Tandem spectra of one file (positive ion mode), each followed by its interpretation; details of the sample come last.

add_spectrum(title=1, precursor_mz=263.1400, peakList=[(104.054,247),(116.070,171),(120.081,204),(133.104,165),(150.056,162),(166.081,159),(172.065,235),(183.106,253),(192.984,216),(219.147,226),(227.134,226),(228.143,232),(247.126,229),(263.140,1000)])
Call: Tentative composition C14H19N2O3+. A better scan would help confirm this. Much of the strong signal is not assigned to this ion. tR 1.9 min.

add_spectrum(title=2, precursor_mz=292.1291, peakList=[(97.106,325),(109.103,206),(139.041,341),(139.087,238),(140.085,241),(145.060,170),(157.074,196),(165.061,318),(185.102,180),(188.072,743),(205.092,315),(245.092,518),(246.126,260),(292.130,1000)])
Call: C14H18N3O4+; most likely C14H17N3O4 as [M+H]+. No structure assigned. A better scan would help confirm this. Estimated probability 0.75. tR 1.9 min.
Peaks: 139.087 C7H11N2O+; 145.060 C5H9N2O3+; 188.072 C11H10NO2+; 245.092 C13H13N2O3+ (CH5NO lost); 292.130 precursor
Candidates for C14H17N3O4 [M+H]+, with the chance of each: NC(CO)C(=O)NC(Cc1c[nH]c2ccccc12)C(=O)O: 20%; none of these: 80%

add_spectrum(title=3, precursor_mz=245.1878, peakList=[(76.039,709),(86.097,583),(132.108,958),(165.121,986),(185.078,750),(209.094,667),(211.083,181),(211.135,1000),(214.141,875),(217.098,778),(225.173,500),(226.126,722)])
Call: Tentative composition C12H25N2O3+. A better scan would help confirm this. tR 2.0 min.

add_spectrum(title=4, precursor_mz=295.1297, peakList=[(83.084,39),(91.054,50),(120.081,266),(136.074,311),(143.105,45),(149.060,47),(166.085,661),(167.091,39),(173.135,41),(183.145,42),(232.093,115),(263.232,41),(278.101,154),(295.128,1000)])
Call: Tentatively Glutamylphenylalanine, NC(CCC(=O)NC(Cc1ccccc1)C(=O)O)C(=O)O (C14H18N2O5, [M+H]+). Class: Carboxylic acids and derivatives. Estimated probability 0.61. tR 2.0 min.
Peaks: 91.054 C7H7+; 120.081 C8H10N+; 136.074 C8H10NO+; 149.060 C9H9O2+; 166.085 C9H12NO2+; 278.101 C14H16NO5+ (NH3 lost)
Candidates for C14H18N2O5 [M+H]+, with the chance of each: Glutamylphenylalanine, NC(CCC(=O)NC(Cc1ccccc1)C(=O)O)C(=O)O: 61%; none of these: 39%

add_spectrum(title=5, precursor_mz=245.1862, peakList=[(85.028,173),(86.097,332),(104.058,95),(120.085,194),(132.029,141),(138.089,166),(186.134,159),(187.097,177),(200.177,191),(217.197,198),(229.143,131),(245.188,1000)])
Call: Composition C12H25N2O3+; not identified further. A better scan would help confirm this. tR 2.0 min.

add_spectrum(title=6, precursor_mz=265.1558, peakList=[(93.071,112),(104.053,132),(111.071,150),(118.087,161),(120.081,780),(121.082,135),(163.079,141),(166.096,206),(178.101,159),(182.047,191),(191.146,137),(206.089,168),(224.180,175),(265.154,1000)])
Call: Composition C14H21N2O3+; not identified further. A better scan would help confirm this. tR 2.0 min.

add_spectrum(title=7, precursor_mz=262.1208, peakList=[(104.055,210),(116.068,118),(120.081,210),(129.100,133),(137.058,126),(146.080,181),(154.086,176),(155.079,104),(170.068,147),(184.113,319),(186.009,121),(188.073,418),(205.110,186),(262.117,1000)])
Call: By mass alone: 146.080 C6H12NO3+, 120.081 C8H10N+. tR 2.0 min.

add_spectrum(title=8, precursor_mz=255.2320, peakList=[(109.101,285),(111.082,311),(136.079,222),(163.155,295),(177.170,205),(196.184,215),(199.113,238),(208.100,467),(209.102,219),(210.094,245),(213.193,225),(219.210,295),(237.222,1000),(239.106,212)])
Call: C16H31O2+; most likely C16H30O2 as [M+H]+. No structure assigned. Much of the strong signal is not assigned to this ion. tR 2.0 min.

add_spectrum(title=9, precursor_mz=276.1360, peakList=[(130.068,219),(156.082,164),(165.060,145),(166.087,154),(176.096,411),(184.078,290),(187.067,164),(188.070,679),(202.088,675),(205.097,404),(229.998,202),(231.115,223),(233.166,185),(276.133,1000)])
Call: Tentative composition C14H18N3O3+. A better scan would help confirm this. tR 2.0 min.

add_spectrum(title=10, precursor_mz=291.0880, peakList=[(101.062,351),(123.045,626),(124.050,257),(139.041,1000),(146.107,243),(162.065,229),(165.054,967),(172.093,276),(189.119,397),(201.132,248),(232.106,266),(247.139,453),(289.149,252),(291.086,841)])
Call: C15H15O6+; most likely C15H14O6 as [M+H]+. No structure assigned. Much of the strong signal is not assigned to this ion. tR 2.0 min.

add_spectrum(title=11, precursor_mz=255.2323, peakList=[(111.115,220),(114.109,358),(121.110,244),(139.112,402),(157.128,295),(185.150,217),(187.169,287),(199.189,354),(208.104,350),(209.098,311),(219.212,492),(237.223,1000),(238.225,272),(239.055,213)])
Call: C16H31O2+; most likely C16H30O2 as [M+H]+. No structure assigned. Much of the strong signal is not assigned to this ion. tR 2.0 min.

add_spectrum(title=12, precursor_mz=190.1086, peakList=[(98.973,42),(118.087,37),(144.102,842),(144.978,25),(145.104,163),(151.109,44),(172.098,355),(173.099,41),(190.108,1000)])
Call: Tentative composition C8H16NO4+. A better scan would help confirm this. Estimated probability 0.74. tR 2.0 min.
Peaks: 118.087 C5H12NO2+ (C3H4O2 lost); 144.102 C7H14NO2+ (CH2O2 lost); 190.108 precursor

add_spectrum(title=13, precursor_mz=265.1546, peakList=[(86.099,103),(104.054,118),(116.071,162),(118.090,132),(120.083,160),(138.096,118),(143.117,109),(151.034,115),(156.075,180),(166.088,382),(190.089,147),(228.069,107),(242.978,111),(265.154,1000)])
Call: Composition C14H21N2O3+; not identified further. A better scan would help confirm this. tR 2.0 min.

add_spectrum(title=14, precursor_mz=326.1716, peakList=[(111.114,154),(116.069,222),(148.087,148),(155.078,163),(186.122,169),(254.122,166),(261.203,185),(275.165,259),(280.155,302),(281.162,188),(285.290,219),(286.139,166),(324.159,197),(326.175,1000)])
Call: Tentative composition C20H24NO3+. A better scan would help confirm this. Much of the strong signal is not assigned to this ion. tR 2.1 min.

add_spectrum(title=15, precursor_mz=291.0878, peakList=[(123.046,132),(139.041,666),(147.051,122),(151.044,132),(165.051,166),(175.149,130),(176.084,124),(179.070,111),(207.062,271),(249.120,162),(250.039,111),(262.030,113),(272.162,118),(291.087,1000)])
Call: C15H15O6+; most likely C15H14O6 as [M+H]+. No structure assigned. Much of the strong signal is not assigned to this ion. tR 2.1 min.

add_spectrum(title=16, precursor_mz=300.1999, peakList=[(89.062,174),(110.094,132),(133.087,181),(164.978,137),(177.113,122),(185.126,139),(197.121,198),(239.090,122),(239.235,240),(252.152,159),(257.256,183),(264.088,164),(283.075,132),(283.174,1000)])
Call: Composition C12H30NO7+; not identified further. A better scan would help confirm this. tR 2.1 min.

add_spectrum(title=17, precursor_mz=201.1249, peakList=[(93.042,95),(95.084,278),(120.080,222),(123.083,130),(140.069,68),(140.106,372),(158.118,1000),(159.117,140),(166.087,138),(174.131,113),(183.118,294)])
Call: C9H17N2O3+; most likely C9H16N2O3 as [M+H]+. No structure assigned. Estimated probability 0.81. tR 2.1 min.
Peaks: 95.084 C7H11+; 120.080 C8H10N+ (CH7NO3 lost); 140.069 C7H10NO2+ (C2H7NO lost); 140.106 C8H14NO+ (CH3NO2 lost); 158.118 C8H16NO2+ (HNCO lost); 166.087 C9H12NO2+ (H2O + NH3 lost)

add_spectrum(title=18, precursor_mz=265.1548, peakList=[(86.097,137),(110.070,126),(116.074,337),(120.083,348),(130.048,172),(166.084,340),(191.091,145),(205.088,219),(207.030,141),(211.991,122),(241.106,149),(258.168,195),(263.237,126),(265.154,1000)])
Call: Composition C14H21N2O3+; not identified further. A better scan would help confirm this. Much of the strong signal is not assigned to this ion. tR 2.1 min.

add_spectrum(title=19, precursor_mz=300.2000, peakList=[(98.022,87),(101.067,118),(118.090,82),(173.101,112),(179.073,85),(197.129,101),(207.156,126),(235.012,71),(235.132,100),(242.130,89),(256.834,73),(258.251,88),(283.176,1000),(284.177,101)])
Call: Likely Hexaethylene glycol, OCCOCCOCCOCCOCCOCCO (C12H26O7, [M+NH4]+). Class: Organooxygen compounds. A better scan would help confirm this. Estimated probability 0.86. tR 2.1 min.
Peaks: 283.176 C12H27O7+ (NH3 lost)
Candidates for C12H26O7 [M+NH4]+, with the chance of each: Hexaethylene glycol, OCCOCCOCCOCCOCCOCCO: 86%; none of these: 14%

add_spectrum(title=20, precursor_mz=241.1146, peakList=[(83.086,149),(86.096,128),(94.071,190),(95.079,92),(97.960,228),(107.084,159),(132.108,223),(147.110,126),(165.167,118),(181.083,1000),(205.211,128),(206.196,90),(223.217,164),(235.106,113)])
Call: By mass alone: 86.096 C5H12N+, 83.086 C6H11+. tR 2.1 min.

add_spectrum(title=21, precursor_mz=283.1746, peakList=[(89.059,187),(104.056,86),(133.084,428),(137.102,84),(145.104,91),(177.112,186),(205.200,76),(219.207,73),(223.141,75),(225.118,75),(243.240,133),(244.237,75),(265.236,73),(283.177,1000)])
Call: Composition C12H27O7+; not identified further. tR 2.1 min.

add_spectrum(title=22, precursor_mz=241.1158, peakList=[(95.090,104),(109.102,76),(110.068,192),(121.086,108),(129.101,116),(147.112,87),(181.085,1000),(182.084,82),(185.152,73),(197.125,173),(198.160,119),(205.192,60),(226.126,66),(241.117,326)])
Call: Mass differences fit CO2 to 197.125. By mass alone: 147.112 C6H15N2O2+. tR 2.1 min.

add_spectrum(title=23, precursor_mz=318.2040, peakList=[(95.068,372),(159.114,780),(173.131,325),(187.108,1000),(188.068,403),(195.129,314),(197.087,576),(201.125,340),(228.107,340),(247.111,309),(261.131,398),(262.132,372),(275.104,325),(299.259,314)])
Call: No confident match or formula. tR 2.1 min.

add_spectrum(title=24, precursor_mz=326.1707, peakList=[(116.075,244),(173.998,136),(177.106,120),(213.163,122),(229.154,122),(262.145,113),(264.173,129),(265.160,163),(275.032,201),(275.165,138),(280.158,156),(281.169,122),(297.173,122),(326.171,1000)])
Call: Tentative composition C15H24N3O5+. A better scan would help confirm this. tR 2.1 min.

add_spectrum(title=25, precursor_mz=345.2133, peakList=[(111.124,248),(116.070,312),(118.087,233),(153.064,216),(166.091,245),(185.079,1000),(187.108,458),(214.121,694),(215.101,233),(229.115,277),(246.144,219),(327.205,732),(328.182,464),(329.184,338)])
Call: Tentative composition C15H29N4O5+. A better scan would help confirm this. Estimated probability 0.76. tR 2.1 min.
Peaks: 116.070 C5H10NO2+; 118.087 C5H12NO2+; 187.108 C8H15N2O3+; 214.121 C14H16NO+; 215.101 C9H15N2O4+; 246.144 C10H20N3O4+ (C5H9NO lost); 329.184 C14H25N4O5+ (CH4 lost)

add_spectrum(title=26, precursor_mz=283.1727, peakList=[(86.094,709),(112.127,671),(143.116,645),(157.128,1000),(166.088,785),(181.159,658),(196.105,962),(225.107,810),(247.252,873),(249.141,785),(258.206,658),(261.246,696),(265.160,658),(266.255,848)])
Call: Tentative composition C12H27O7+. A better scan would help confirm this. Much of the strong signal is not assigned to this ion. tR 2.1 min.

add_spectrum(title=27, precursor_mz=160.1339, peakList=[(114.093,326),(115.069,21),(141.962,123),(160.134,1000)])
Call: Tentative composition C8H18NO2+. A better scan would help confirm this. tR 2.2 min.

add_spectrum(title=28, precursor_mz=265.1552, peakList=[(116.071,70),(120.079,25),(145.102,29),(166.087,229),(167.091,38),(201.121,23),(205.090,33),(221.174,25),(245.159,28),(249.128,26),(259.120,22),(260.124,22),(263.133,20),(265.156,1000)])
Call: C14H21N2O3+; most likely C14H20N2O3 as [M+H]+. No structure assigned. A better scan would help confirm this. Estimated probability 0.75. tR 2.2 min.
Peaks: 116.071 C5H10NO2+; 120.079 C8H10N+; 145.102 C11H13+; 166.087 C9H12NO2+ (C5H9NO lost); 201.121 C9H17N2O3+ (C5H4 lost); 265.156 precursor

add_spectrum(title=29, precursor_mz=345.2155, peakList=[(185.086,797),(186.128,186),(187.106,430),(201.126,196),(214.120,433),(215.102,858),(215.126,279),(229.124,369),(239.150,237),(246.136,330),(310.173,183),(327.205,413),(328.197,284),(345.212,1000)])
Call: Mass differences fit H2O to 327.205. tR 2.2 min.

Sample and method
Organism or sample type: Homo sapiens
Acquired on: maXis
Preparation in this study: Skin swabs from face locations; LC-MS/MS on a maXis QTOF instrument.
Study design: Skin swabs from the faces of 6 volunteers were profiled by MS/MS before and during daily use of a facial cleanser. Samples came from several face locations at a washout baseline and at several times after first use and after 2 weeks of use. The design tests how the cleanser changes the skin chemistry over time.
Material: facial skin swab
Treatment: Colgate facial cleanser
Time: day 14, 0 hours after use
Project: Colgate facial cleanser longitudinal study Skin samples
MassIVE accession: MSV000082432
